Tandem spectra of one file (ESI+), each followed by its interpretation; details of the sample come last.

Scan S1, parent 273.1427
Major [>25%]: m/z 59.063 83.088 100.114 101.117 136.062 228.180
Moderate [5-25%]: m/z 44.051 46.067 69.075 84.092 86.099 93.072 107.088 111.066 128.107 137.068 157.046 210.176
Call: Fragments with one fitting formula: 111.066 C4H7N4+, 107.088 C8H11+, 93.072 C7H9+, 86.099 C5H12N+, 44.051 C2H6N+. Possible markers: 86.099 (leucine or isoleucine immonium). RT 135 s.

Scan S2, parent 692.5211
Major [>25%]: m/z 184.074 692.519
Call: Likely the lipid PC 29:0 (C37H74NO8P, [M+H]+). RT 136 s.
Peak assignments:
  184.074: C5H15NO4P+

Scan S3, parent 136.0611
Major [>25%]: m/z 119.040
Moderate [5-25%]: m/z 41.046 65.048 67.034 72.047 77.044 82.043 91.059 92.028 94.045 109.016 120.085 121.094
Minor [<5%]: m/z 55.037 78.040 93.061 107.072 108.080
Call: Ion formula probably C5H6N5+. The call may need more than this one scan. Some main peaks are unassigned, so the spectrum may be mixed. RT 137 s.

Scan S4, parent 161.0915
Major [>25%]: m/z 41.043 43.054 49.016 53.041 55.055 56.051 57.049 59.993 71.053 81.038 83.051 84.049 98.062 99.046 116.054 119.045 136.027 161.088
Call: Ion formula probably C6H13N2O3+. The call may need more than this one scan. Some main peaks are unassigned, so the spectrum may be mixed. RT 137 s.

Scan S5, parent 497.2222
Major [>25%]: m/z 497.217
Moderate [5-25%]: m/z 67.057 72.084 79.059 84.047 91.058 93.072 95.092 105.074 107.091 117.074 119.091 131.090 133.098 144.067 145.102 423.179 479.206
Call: Fragments with one fitting formula: 145.102 C11H13+, 144.067 C6H10NO3+, 93.072 C7H9+. RT 137 s.

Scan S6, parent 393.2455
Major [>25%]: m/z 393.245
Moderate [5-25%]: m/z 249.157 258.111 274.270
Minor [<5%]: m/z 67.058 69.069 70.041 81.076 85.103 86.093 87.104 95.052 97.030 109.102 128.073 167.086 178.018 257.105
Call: Fragments with one fitting formula: 109.102 C8H13+, 85.103 C6H13+, 69.069 C5H9+. RT 138 s.

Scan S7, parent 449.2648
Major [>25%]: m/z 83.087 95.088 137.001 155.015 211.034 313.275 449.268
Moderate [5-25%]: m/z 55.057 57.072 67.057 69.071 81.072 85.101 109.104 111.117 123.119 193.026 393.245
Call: Candidate ion formulas, none certain: C22H42O7P+ (score 0.53, explains 79%). Top candidate: [M+H]+ of C22H41O7P. Under C22H42O7P+: peaks explained: 393.245 C19H38O6P+, 313.275 C19H37O3+, 193.026 C6H10O5P+, 137.001 C3H6O4P+, 123.119 C9H15+, 111.117 C8H15+, 95.088 C7H11+, 85.101 C6H13+, 83.087 C6H11+, 81.072 C6H9+, 69.071 C5H9+. RT 138 s.

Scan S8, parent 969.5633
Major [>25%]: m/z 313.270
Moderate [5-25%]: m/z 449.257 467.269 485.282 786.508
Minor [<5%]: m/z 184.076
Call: Tentatively the lipid LPG 16:0 (C22H45O9P, [2M+H]+). Another ion of the same compound would help confirm this. RT 139 s.

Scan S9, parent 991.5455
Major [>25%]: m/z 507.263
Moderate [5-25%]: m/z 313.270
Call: Tentatively the lipid LPG 16:0 (C22H45O9P, [2M+Na]+). Another ion of the same compound would help confirm this. RT 139 s.

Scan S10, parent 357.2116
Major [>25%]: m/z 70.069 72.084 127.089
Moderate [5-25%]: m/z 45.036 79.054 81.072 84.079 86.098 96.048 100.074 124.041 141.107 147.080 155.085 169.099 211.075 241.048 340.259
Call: Ion formula probably C16H29N4O5+. This scan alone may not settle the call. Some main peaks are unassigned, so the spectrum may be mixed. RT 139 s.

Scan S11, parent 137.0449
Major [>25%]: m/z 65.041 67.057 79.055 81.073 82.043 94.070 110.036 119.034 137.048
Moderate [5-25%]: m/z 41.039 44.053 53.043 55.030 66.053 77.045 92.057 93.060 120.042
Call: Fragments with one fitting formula: 55.030 C2H3N2+. RT 140 s.

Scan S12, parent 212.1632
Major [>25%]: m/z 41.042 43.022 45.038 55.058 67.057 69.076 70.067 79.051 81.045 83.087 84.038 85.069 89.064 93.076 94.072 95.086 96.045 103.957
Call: Ion formula probably C12H22NO2+. Some main peaks are unassigned, so the spectrum may be mixed. RT 141 s.

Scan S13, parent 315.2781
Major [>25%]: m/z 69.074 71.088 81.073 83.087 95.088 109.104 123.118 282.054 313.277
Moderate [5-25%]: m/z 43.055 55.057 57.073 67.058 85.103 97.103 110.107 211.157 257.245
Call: Fragments with one fitting formula: 97.103 C7H13+, 95.088 C7H11+, 85.103 C6H13+, 83.087 C6H11+, 43.055 C3H7+. RT 141 s.

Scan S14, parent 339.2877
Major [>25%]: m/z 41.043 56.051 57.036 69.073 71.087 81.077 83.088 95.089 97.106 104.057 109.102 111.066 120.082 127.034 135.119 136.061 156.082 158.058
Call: Fragments with one fitting formula: 135.119 C10H15+, 120.082 C8H10N+, 111.066 C4H7N4+, 109.102 C8H13+, 71.087 C5H11+, 56.051 C3H6N+. Possible markers: 120.082 (phenylalanine immonium). RT 141 s.

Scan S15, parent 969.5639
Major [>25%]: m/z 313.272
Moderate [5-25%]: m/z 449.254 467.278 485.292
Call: The ion is C44H91O18P2+. Another ion of the same compound would help confirm this. RT 141 s.

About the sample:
Organism: Haliotis discus hannai
Mass spectrometer: ABI Sciex 5600 TripleTOF
Sample metadata: acclimation: 30 °C for 62 days; material: hepatopancreas; method: positive ion mode, HILIC; treatment: 31 °C acute heat for 3 hours; heat exposure: group H exposure to 31°C for 3hours; chromatography: HILIC; Acquity UPLC BEH Amide (100 x 2.1mm, 1.7µm)
Dataset: Metabolomics Adaptation of Juvenile Pacific Abalone Haliotis discus hannai to Heat Stress
Repository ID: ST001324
